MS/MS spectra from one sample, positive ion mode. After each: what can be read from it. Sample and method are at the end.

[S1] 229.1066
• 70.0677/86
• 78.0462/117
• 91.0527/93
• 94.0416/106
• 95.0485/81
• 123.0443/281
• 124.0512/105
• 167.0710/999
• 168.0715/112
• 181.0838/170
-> C11H17O5+; most likely C11H16O5 as [M+H]+. No structure assigned. tR 259 s.

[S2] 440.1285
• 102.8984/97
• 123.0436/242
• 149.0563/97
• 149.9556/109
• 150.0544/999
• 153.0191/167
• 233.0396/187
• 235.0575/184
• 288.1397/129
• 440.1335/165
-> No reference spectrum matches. Formula: undetermined. Small ions: 123.0436 C7H7O2+. tR 230 s.

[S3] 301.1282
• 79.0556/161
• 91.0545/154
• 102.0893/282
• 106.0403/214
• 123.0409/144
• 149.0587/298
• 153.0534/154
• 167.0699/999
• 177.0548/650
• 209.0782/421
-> Best ion formula, uncertain: C14H21O7+. A better scan would help confirm this. tR 192 s.

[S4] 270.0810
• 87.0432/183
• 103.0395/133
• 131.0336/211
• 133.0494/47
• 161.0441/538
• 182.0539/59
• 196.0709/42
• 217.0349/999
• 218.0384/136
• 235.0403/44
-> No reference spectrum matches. Formula: undetermined. Small ions: 161.0441 C6H9O5+, 131.0336 C5H7O4+. tR 175 s.

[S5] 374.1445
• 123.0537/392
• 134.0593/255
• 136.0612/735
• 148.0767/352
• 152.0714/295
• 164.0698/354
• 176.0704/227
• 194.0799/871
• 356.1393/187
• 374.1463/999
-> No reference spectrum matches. Formula: undetermined. Small ions: 136.0612 C5H6N5+. tR 135 s.

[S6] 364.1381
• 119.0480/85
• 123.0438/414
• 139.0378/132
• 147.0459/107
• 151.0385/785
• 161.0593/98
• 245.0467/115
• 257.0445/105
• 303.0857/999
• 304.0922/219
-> Best ion formula, uncertain: C18H22NO7+. Confidence 0.53. tR 251 s.
Annotated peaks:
- m/z 304.0922 C16H16O6+•
- m/z 303.0857 C16H15O6+
- m/z 161.0593 C10H9O2+
- m/z 151.0385 C8H7O3+
- m/z 139.0378 C7H7O3+
- m/z 123.0438 C7H7O2+
- m/z 119.0480 C8H7O+

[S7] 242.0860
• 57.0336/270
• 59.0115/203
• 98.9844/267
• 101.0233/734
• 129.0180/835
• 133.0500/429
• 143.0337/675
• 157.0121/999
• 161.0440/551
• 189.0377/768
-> C7H16NO8+; most likely C7H12O8 as [M+NH4]+. No structure assigned. A better scan would help confirm this. Confidence 0.92. tR 101 s.
Annotated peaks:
- m/z 161.0440 C6H9O5+
- m/z 157.0121 C6H5O5+
- m/z 143.0337 C6H7O4+
- m/z 133.0500 C5H9O4+
- m/z 129.0180 C5H5O4+
- m/z 101.0233 C4H5O3+
- m/z 57.0336 C3H5O+

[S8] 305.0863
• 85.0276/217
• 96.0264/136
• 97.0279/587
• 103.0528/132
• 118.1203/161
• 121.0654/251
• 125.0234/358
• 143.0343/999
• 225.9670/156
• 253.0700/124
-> C12H17O9+; most likely C12H16O9 as [M+H]+. No structure assigned. Confidence 0.82. tR 142 s.
Annotated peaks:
- m/z 143.0343 C6H7O4+
- m/z 125.0234 C6H5O3+
- m/z 121.0654 C8H9O+
- m/z 97.0279 C5H5O2+
- m/z 85.0276 C4H5O2+
Possible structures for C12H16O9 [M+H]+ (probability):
- Cc1occ(O)c(=O)c1OC1OC(CO)C(O)C(O)C1O: 29%
- O=c1cc(CO)occ1OC1OC(CO)C(O)C(O)C1O: 8%
- O=c1cc(COC2OC(CO)C(O)C(O)C2O)occ1O: 4%
- OCC1OC(Oc2cc(O)c(O)c(O)c2)C(O)C(O)C1O (in silico): 3%
- something else: 56%

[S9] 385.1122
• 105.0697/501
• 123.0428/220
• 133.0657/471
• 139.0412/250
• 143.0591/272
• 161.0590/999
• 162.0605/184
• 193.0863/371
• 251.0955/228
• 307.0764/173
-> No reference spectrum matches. Formula: undetermined. Small ions: 105.0697 C8H9+. tR 202 s.

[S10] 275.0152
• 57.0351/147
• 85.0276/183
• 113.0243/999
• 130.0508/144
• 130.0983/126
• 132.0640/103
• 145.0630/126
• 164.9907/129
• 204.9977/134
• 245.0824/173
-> Best ion formula, uncertain: C8H12KO8+. Another ion of the same compound would help confirm this. tR 138 s.

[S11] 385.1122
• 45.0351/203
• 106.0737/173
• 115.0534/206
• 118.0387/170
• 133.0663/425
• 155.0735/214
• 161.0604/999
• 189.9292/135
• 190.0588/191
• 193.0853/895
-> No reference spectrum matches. Formula: undetermined. Small ions: 115.0534 C9H7+. tR 155 s.

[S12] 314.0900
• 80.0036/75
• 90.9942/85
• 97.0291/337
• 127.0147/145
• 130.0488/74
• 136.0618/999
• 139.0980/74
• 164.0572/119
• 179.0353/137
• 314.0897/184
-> Best ion formula, uncertain: C11H16N5O4S+. Confidence 0.60. tR 134 s.
Annotated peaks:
- m/z 314.0897 precursor
- m/z 164.0572 C6H6N5O+
- m/z 139.0980 C6H11N4+
- m/z 136.0618 C5H6N5+
- m/z 130.0488 C5H8NO3+
- m/z 97.0291 C5H5O2+
Possible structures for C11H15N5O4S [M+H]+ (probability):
- 5'-Deoxy-5'-(methylsulfinyl)adenosine, C[S+]([O-])CC1OC(n2cnc3c(N)ncnc32)C(O)C1O: 21%
- CSC1(n2cnc3c(N)ncnc32)OC(CO)C(O)C1O: 3%
- something else: 76%

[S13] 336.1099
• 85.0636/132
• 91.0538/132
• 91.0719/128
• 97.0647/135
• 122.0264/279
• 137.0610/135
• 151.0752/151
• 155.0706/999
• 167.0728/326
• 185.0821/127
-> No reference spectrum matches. Formula: undetermined. Small ions: 151.0752 C9H11O2+, 97.0647 C6H9O+, 91.0538 C7H7+. tR 211 s.

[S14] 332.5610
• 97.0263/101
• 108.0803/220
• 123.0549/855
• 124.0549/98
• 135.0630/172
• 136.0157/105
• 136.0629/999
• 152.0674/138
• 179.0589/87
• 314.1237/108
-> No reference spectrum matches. Formula: undetermined. Small ions: 123.0549 C6H7N2O+, 108.0803 C7H10N+. tR 130 s.

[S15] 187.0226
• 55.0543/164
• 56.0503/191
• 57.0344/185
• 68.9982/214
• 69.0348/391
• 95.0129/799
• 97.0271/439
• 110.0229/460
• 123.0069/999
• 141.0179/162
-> Ion formula C7H7O6+; adduct and structure open. A better scan would help confirm this. tR 135 s.

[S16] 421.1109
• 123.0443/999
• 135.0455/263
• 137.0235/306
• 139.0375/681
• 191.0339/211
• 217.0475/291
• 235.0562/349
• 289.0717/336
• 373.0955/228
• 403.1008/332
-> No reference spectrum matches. Formula: undetermined. Neutral losses: H2O to 403.1008. Small ions: 123.0443 C7H7O2+. tR 204 s.

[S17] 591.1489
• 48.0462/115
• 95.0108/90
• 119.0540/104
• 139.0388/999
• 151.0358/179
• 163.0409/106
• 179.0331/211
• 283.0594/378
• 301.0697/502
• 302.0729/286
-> Best ion formula, uncertain: C31H27O12+. A better scan would help confirm this. Confidence 0.63. tR 228 s.
Annotated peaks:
- m/z 301.0697 C16H13O6+
- m/z 283.0594 C16H11O5+
- m/z 179.0331 C9H7O4+
- m/z 139.0388 C7H7O3+

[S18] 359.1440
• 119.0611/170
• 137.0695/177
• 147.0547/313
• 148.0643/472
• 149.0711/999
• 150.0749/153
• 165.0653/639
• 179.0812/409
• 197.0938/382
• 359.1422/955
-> C15H23N2O8+; most likely C15H22N2O8 as [M+H]+. No structure assigned. Class: Pyridines and derivatives. A better scan would help confirm this. Confidence 0.90. tR 214 s.
Annotated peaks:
- m/z 359.1422 precursor
- m/z 179.0812 C9H11N2O2+
- m/z 165.0653 C8H9N2O2+
- m/z 149.0711 C8H9N2O+
- m/z 147.0547 C8H7N2O+
- m/z 119.0611 C7H7N2+

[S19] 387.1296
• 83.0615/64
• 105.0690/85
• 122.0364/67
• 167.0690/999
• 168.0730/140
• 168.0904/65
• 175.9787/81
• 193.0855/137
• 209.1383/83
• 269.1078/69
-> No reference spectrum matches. Formula: undetermined. Small ions: 105.0690 C8H9+. tR 252 s.

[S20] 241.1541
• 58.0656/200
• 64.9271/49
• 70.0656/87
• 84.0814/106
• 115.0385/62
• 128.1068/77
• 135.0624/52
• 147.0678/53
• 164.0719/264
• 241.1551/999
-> Best ion formula, uncertain: C12H21N2O3+. A better scan would help confirm this. tR 132 s.

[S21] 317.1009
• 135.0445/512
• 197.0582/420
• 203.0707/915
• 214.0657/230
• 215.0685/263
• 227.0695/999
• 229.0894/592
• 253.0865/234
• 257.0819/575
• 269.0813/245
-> Ion formula C17H17O6+; adduct and structure open. A better scan would help confirm this. tR 262 s.

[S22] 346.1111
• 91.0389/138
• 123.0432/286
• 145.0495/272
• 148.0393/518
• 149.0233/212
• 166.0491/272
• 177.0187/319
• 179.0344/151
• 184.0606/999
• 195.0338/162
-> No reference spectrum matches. Formula: undetermined. Neutral losses: C6H12O6 to 166.0491. Small ions: 91.0389 C3H7O3+. tR 149 s.

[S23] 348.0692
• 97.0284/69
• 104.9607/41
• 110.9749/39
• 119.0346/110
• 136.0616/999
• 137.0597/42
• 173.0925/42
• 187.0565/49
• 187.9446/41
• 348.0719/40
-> Tentatively adenosine 5'-monophosphate, Nc1ncnc2c1ncn2C1OC(COP(=O)(O)O)C(O)C1O or a related isomer (C10H14N5O7P, [M+H]+). Confidence 0.65. tR 129 s.
Annotated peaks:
- m/z 348.0719 precursor
- m/z 173.0925 C7H13N2O3+
- m/z 136.0616 C5H6N5+
- m/z 119.0346 C5H3N4+
- m/z 97.0284 C5H5O2+
Possible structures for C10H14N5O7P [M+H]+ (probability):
- adenosine 5'-monophosphate, Nc1ncnc2c1ncn2C1OC(COP(=O)(O)O)C(O)C1O: 22%
- 2'-Adenylic acid, Nc1ncnc2c1ncn2C1OC(CO)C(O)C1OP(=O)(O)O: 9%
- 3'-AMP, Nc1ncnc2c1ncn2C1OC(CO)C(OP(=O)(O)O)C1O: 8%
- N=c1ncn(C2OC(COP(=O)(O)O)C(O)C2O)c2nc[nH]c12: 5%
- 7-(5-O-phosphono-ribofuranosyl)-7H-purin-2-amine, N=c1nc2ncn(C3OC(COP(=O)(O)O)C(O)C3O)c2c[nH]1: 5%
- something else: 51%

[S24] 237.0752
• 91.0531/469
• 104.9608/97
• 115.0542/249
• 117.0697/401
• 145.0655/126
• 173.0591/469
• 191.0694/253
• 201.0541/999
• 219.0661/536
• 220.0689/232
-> Best ion formula, uncertain: C12H13O5+. The call may need more than this one scan. Confidence 0.65. tR 254 s.
Annotated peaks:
- m/z 201.0541 C12H9O3+
- m/z 191.0694 C11H11O3+
- m/z 173.0591 C11H9O2+
- m/z 117.0697 C9H9+
- m/z 115.0542 C9H7+
- m/z 91.0531 C7H7+

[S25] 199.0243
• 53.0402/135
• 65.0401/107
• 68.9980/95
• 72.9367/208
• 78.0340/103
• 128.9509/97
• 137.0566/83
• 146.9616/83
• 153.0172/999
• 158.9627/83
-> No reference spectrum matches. Formula: undetermined. Small ions: 78.0340 C5H4N+. tR 196 s.

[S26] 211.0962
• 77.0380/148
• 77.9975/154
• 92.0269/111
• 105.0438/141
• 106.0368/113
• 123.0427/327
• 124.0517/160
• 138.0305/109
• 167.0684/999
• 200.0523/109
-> Ion formula C11H15O4+; adduct and structure open. A better scan would help confirm this. Some main peaks are unassigned, so the spectrum may be mixed. tR 260 s.

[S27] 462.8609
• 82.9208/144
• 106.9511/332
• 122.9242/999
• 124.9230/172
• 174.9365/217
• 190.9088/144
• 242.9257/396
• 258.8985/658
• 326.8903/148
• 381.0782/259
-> Likely inorganic or metal-containing ion. Confidence 0.65. tR 77 s.

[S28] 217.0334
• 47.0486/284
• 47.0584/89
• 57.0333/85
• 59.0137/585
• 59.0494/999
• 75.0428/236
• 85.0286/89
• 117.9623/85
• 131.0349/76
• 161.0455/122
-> Best ion formula, uncertain: C8H9O7+. Another ion of the same compound would help confirm this. tR 172 s.

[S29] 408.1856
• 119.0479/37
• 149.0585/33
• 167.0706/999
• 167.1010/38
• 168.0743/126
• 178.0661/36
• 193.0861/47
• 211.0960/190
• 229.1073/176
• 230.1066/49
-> C17H30NO10+; most likely C17H26O10 as [M+NH4]+. No structure assigned. A better scan would help confirm this. Confidence 0.93. tR 258 s.
Annotated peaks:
- m/z 229.1073 C11H17O5+
- m/z 211.0960 C11H15O4+
- m/z 193.0861 C11H13O3+
- m/z 167.0706 C9H11O3+
Possible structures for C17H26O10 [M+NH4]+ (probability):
- Todatriol glucoside, COc1cc(CC(O)COC2OC(CO)C(O)C(O)C2O)cc(O)c1OC: 17%
- COc1cc(CC(O)CO)cc(OC)c1OC1OC(CO)C(O)C(O)C1O: 13%
- something else: 70%

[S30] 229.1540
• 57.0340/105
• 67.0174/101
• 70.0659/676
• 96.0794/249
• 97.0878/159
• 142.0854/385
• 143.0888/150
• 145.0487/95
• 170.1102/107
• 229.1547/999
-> Ion formula C11H21N2O3+; adduct and structure open. A better scan would help confirm this. tR 138 s.

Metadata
Species: Nepenthes x ventrata
MS platform: Bruker Daltonics maXis series
Sample: time: 72 h; treatment: fed Drosophila melanogaster; material: leaf blade; method: concentrated injection, positive mode; extract: polar (methanol buffer)
Study: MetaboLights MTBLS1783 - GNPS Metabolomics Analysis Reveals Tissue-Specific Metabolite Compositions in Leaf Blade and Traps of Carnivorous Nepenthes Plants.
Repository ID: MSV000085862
